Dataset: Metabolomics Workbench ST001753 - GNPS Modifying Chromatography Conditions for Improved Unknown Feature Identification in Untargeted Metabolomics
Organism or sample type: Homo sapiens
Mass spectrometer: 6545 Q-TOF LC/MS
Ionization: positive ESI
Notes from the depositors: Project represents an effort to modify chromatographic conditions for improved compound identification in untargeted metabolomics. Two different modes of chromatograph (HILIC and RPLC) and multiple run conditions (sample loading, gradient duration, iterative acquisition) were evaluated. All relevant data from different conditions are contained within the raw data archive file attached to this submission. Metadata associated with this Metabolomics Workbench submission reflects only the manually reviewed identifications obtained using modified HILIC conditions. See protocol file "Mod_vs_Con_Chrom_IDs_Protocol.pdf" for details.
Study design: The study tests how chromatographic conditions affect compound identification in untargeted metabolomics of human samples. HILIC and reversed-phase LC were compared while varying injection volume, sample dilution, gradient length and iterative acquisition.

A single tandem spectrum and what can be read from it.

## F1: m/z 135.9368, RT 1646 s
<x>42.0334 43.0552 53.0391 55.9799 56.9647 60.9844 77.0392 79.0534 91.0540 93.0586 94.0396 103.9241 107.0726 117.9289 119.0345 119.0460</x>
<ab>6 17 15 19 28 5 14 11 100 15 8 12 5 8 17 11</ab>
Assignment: Mass differences fit SO3 to 55.9799. No confident formula. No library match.
